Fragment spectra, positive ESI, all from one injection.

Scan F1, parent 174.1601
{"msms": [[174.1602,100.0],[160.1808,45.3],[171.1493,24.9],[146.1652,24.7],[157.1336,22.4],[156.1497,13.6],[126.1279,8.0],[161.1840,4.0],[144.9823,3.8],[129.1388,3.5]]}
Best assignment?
Best ion formula, uncertain: C8H20N3O+. May be an in-source fragment.

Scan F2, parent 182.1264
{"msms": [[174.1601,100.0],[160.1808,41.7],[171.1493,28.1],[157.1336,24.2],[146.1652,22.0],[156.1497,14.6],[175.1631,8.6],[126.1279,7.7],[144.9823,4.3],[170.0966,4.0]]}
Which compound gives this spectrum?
No confident formula. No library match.

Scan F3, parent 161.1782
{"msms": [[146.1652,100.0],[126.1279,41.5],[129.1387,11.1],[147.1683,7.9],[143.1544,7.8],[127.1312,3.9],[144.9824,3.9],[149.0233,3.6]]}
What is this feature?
No confident formula. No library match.

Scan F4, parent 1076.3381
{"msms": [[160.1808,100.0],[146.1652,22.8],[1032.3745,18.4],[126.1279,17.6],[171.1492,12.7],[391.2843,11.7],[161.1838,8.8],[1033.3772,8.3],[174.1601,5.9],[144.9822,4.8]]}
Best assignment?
Low-mass fragments fit 174.1601 C8H20N3O+, 171.1492 C9H19N2O+, 160.1808 C8H22N3+, 146.1652 C7H20N3+, 126.1279 C8H16N+. No confident formula. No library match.

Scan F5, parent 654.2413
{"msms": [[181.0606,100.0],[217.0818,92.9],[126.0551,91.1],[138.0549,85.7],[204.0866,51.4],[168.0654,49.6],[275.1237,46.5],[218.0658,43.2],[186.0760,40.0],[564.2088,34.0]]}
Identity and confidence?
Low-mass fragments fit 168.0654 C8H10NO3+, 138.0549 C7H8NO2+, 126.0551 C6H8NO2+. No confident formula. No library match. Collision energy 30.

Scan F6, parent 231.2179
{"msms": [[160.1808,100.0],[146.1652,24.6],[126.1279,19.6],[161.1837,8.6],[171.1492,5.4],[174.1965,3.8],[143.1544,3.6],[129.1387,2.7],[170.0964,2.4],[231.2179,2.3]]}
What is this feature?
Ion C11H27N4O+, likely [M+H]+ of C11H26N4O; structure open. This scan alone may not settle the call. Estimated probability 0.92.
Peaks: 126.1279 C8H16N+; 146.1652 C7H20N3+; 160.1808 C8H22N3+; 171.1492 C9H19N2O+; 231.2179 C11H27N4O+ precursor
Ranked candidates for C11H26N4O [M+H]+: NCCCCNCCCNC(=O)CCCN (in silico) 0.15; NCCCNCCCCNC(=O)CCCN (in silico) 0.03; something else 0.82

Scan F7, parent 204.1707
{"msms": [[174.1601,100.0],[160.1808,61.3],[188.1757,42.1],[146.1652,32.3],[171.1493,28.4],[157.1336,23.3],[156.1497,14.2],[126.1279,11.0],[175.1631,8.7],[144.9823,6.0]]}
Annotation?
Best ion formula, uncertain: C9H22N3O2+. Estimated probability 0.55.
Peaks: 126.1279 C8H16N+; 146.1652 C7H20N3+; 156.1497 C8H18N3+; 157.1336 C8H17N2O+; 160.1808 C8H22N3+; 174.1601 C8H20N3O+

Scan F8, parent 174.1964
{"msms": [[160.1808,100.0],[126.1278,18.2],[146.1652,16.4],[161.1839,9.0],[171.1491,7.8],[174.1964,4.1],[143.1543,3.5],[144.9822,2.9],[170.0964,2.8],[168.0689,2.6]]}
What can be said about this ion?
Best ion formula, uncertain: C9H24N3+. Estimated probability 0.59.
Peaks: 146.1652 C7H20N3+; 160.1808 C8H22N3+; 174.1964 C9H24N3+ precursor
